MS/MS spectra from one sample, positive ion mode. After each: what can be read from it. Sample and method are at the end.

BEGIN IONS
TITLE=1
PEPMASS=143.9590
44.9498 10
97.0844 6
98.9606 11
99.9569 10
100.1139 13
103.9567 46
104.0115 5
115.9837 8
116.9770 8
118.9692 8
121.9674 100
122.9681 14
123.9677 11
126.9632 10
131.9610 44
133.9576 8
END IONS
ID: Reads as inorganic or metal-containing ion. RT = 16.3 min

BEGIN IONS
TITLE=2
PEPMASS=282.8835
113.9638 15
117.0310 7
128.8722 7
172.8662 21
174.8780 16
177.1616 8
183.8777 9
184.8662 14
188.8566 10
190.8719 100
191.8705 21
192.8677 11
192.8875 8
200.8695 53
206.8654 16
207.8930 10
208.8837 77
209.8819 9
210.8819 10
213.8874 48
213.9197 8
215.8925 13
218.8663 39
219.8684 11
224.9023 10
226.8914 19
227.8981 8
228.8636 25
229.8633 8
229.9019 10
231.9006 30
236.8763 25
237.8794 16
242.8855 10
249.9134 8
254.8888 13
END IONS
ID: Reads as inorganic or metal-containing ion. RT = 16.5 min

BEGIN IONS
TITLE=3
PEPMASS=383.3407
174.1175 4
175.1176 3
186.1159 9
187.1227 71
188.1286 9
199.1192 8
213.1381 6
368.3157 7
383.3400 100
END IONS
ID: Tentative composition C26H43N2+. A better scan would help confirm this. RT = 15.1 min.
Peak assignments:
186.1159 = C12H14N2+•
187.1227 = C12H15N2+
213.1381 = C14H17N2+
383.3400 = precursor

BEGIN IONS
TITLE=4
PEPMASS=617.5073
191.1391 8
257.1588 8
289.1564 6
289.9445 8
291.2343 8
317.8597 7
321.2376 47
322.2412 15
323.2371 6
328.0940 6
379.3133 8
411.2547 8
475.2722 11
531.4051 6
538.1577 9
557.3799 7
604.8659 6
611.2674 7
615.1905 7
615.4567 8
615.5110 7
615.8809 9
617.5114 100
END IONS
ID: Tentative composition C37H70NaO5+. A better scan would help confirm this. RT = 15.7 min

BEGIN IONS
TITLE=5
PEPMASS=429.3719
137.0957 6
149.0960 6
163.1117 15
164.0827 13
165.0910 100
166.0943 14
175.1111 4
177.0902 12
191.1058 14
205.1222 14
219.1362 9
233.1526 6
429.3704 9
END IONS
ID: Ion C29H49O2+, likely [M+H]+ of C29H48O2; structure open. Class: Prenol lipids. RT = 14.9 min.
Candidates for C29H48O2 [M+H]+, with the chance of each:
C=C(C)CCCC(C)CCCC(C)CCCC1(C)CCc2c(C)c(O)c(C)c(C)c2O1 (0.30)
C=C(C)C(CCC(C)CCCC(C)C)CCC1(C)CCc2c(C)c(O)c(C)c(C)c2O1 (0.03)
something else (0.67)
Peak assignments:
137.0957 = C9H13O+
149.0960 = C10H13O+
163.1117 = C11H15O+
164.0827 = C10H12O2+•
165.0910 = C10H13O2+
175.1111 = C12H15O+
177.0902 = C11H13O2+
191.1058 = C12H15O2+
205.1222 = C13H17O2+
233.1526 = C15H21O2+
429.3704 = precursor

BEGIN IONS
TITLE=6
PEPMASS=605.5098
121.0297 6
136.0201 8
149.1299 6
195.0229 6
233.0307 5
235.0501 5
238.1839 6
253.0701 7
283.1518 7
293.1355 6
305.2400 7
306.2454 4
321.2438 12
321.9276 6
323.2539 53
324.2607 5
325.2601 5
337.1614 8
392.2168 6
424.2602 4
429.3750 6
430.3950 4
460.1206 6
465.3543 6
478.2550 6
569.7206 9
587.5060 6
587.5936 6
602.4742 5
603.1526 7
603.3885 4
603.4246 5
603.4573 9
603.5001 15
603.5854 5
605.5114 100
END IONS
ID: Candidate ion formulas, none certain: C33H69N2O7+ (46% of fragment height). RT = 14.9 min

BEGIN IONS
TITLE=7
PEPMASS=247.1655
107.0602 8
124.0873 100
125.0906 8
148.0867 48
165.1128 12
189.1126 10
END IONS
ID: Tentative composition C12H19N6+. RT = 16.2 min.
Peak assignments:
107.0602 = C6H7N2+
124.0873 = C6H10N3+
148.0867 = C8H10N3+ loss of C4H9N3
165.1128 = C8H13N4+ loss of C4H6N2
189.1126 = C10H13N4+ loss of C2H6N2

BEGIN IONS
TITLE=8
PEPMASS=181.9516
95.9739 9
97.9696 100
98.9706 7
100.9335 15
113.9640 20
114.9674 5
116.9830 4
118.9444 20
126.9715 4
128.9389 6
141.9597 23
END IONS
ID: Reads as inorganic or metal-containing ion. RT = 16.6 min

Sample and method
Organism or sample type: Homo sapiens
MS platform: maXis
Study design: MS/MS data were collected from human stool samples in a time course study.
Material: stool
Method: maXis instrument, MS/MS
Study: Human Stool Study from Human Stool
